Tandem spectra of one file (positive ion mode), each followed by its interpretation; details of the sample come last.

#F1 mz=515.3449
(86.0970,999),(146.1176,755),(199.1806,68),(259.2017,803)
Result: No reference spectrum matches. No formula scored well. Fragments with one fitting formula: 146.1176 C7H16NO2+, 86.0970 C5H12N+. Commonly read as 86.0970 (leucine or isoleucine immonium), though other structures fit. RT = 212 s

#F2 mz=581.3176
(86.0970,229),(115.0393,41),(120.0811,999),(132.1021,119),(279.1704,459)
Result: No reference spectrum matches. No formula scored well. Fragments with one fitting formula: 132.1021 C6H14NO2+, 120.0811 C8H10N+, 86.0970 C5H12N+. Commonly read as 120.0811 (phenylalanine immonium), 86.0970 (leucine or isoleucine immonium), though other structures fit. RT = 213 s

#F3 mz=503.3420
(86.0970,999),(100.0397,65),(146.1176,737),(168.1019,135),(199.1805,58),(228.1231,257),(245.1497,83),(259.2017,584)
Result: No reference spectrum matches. No formula scored well. Fragments with one fitting formula: 146.1176 C7H16NO2+, 100.0397 C4H6NO2+, 86.0970 C5H12N+. Commonly read as 86.0970 (leucine or isoleucine immonium), though other structures fit. RT = 212 s

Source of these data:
Organism or sample type: Alteromonas
MS platform: Q Exactive
Method: native ESI with post-column iron addition
Extract: PPL SPE, acidified to pH 2
Genotype: wild type
Medium: iron-supplemented medium
Project: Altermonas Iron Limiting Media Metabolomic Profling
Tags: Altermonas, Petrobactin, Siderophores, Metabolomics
